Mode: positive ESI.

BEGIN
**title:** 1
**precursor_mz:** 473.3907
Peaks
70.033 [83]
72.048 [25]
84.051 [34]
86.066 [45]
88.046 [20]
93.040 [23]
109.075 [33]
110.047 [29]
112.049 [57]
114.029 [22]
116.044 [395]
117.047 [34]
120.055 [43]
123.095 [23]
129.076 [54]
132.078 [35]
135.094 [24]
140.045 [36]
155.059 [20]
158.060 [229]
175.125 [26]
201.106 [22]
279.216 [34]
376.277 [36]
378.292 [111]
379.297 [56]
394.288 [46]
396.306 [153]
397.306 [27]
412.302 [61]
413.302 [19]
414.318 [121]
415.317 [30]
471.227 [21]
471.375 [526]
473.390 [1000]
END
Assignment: Losses from the precursor: C3H9N to 414.318. By mass alone: 140.045 C5H6N3O2+, 120.055 C6H6N3+, 109.075 C6H9N2+. Observed at 4.1 min.

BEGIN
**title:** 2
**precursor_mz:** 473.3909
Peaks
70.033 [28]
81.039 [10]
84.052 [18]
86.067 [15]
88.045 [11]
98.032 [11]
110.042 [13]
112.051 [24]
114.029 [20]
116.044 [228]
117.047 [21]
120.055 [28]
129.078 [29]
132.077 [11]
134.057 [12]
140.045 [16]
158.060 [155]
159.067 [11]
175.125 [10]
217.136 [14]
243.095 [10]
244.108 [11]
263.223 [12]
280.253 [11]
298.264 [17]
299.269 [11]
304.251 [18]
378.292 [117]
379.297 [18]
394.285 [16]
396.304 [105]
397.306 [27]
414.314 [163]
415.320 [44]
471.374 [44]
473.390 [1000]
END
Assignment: By mass alone: 140.045 C5H6N3O2+, 120.055 C6H6N3+, 112.051 C4H6N3O+. Observed at 4.0 min.

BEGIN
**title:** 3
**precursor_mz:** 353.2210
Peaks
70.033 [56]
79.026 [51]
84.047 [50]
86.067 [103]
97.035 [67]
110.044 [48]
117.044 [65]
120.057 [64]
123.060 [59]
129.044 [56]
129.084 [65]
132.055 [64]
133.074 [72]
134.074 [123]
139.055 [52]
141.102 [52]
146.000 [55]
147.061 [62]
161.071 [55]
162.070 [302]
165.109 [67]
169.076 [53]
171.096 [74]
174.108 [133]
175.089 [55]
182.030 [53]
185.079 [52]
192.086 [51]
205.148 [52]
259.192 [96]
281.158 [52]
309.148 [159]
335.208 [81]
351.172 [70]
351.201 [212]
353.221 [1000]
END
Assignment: By mass alone: 132.055 C7H6N3+, 129.044 C8H5N2+, 117.044 C7H5N2+. Observed at 4.1 min.

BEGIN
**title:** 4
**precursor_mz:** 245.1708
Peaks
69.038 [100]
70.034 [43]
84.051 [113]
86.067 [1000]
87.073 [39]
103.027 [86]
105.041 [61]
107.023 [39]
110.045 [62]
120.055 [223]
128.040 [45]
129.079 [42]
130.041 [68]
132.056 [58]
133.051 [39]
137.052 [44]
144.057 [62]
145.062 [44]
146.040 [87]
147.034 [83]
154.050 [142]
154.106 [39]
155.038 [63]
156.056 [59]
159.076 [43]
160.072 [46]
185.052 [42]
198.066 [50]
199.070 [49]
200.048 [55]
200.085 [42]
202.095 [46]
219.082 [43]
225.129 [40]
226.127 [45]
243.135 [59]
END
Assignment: No annotation. Observed at 3.0 min.

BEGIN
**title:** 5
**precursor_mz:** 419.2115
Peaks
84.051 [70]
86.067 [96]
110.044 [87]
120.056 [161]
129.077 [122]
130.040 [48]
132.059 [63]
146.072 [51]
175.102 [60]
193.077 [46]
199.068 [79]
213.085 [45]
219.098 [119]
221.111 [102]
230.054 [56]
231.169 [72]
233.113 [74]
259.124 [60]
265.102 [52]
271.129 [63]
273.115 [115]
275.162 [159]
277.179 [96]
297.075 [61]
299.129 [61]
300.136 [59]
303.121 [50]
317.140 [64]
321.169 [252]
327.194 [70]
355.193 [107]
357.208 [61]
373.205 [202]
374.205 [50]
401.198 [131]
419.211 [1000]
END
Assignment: Losses from the precursor: CH2O2 to 373.205. By mass alone: 130.040 C7H4N3+. Observed at 3.7 min.

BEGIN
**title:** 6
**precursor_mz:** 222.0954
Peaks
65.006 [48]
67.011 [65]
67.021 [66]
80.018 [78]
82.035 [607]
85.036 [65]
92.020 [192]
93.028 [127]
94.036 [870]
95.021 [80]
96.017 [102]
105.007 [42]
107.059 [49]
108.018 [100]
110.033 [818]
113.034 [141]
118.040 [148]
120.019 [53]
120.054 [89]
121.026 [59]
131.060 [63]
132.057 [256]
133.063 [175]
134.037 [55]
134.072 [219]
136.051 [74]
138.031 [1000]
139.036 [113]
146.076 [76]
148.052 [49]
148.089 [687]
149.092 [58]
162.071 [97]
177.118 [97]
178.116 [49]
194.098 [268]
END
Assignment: Unknown. Observed at 3.3 min.

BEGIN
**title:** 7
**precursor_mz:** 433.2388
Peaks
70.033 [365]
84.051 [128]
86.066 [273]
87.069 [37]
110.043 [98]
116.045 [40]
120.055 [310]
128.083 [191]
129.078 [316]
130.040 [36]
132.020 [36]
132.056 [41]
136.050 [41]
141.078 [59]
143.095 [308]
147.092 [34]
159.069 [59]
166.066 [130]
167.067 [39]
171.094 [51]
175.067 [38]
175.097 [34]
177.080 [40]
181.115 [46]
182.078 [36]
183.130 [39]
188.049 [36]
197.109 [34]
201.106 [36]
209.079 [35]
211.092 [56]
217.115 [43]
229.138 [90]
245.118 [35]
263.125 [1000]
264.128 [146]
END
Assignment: By mass alone: 166.066 C12H8N+, 120.055 C6H6N3+. Observed at 3.1 min.

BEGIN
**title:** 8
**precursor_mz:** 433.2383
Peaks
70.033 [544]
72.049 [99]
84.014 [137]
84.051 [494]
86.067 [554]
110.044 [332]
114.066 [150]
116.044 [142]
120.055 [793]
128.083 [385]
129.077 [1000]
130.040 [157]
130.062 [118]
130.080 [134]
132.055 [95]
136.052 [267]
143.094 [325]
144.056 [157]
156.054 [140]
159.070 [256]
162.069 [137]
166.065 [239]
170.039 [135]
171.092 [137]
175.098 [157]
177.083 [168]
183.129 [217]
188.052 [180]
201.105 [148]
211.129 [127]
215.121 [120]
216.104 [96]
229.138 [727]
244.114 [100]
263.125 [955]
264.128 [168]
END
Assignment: By mass alone: 171.092 C11H11N2+, 130.040 C7H4N3+, 120.055 C6H6N3+, 114.066 C4H8N3O+. Observed at 3.1 min.

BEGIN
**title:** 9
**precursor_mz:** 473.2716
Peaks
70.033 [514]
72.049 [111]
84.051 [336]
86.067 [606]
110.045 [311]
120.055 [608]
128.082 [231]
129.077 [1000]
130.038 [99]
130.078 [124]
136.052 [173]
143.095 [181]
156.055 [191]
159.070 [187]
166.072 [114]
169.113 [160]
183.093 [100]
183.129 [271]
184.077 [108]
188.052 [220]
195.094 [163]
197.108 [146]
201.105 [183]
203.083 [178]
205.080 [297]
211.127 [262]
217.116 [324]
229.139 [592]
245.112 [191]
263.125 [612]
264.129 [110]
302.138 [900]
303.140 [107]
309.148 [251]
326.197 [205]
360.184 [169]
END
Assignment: By mass alone: 156.055 C9H6N3+, 120.055 C6H6N3+. Observed at 3.1 min.

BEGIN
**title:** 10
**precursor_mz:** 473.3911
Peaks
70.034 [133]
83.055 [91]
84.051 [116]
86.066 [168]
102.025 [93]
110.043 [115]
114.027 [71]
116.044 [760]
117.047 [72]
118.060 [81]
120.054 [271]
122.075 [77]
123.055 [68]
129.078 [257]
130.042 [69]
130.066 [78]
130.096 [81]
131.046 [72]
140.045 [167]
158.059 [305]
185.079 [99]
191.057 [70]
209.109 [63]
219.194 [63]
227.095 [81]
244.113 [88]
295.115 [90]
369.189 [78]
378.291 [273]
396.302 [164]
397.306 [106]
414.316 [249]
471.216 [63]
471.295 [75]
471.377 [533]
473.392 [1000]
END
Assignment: Losses from the precursor: C3H9N to 414.316. By mass alone: 140.045 C5H6N3O2+. Observed at 4.3 min.

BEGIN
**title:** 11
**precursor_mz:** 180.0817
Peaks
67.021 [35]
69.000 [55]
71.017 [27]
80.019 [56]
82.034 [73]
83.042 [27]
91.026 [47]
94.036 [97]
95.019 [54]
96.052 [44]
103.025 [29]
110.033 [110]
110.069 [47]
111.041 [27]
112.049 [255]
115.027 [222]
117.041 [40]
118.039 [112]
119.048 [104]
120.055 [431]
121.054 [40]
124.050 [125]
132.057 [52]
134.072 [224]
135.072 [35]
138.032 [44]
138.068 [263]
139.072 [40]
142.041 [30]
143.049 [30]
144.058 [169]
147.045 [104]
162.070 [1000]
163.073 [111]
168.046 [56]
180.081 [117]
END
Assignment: Losses from the precursor: H2O to 162.070. Observed at 2.7 min.

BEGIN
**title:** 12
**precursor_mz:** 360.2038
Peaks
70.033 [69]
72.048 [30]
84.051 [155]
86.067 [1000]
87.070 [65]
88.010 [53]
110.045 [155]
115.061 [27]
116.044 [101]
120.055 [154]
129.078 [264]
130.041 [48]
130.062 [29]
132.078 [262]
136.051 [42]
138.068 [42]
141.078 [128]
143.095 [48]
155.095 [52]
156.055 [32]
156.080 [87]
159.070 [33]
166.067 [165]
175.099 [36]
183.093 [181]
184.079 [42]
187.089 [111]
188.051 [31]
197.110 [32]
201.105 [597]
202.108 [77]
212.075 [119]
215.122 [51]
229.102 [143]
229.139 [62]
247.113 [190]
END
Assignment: By mass alone: 156.080 C11H10N+, 120.055 C6H6N3+. Observed at 2.7 min.

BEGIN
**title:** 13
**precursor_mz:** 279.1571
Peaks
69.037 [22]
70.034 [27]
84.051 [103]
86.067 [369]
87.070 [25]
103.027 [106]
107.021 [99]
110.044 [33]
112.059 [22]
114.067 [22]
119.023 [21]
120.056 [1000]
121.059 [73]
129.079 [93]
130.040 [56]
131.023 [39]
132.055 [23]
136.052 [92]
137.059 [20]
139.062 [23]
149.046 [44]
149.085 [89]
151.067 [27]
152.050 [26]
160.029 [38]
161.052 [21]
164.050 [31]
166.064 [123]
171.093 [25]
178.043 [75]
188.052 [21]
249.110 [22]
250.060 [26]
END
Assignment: By mass alone: 130.040 C7H4N3+, 120.056 C6H6N3+. Observed at 2.8 min.

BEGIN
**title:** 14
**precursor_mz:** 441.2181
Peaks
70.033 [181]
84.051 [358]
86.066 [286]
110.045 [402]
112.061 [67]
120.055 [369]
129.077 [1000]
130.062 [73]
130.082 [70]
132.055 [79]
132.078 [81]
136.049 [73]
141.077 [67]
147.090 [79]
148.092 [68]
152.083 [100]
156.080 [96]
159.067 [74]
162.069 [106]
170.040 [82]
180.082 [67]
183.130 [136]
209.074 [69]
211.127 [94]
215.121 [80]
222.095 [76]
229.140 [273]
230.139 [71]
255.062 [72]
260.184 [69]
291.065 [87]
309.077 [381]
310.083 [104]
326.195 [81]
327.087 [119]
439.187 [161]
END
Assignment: By mass alone: 156.080 C11H10N+, 141.077 C5H9N4O+, 132.055 C7H6N3+, 120.055 C6H6N3+. Observed at 3.3 min.

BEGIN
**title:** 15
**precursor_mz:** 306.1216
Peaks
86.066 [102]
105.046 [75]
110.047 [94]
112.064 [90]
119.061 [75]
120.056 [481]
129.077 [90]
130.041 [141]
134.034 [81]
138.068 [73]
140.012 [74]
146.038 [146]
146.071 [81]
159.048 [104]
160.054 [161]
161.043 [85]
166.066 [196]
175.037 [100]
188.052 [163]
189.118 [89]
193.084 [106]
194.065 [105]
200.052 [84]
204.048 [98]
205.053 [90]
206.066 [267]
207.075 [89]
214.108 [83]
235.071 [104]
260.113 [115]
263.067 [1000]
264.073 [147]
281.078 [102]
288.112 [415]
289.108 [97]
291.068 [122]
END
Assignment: Losses from the precursor: H2O to 288.112. By mass alone: 134.034 C6H4N3O+. Observed at 3.5 min.

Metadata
MS platform: impact HD
Medium: ISP2 agar
Method: C18 reversed phase, positive ESI, Q-TOF (impact HD)
Run type: medium control
Extract: 50% methanol in water
Dataset: Amycolatopsis sp AA4 - small dataset
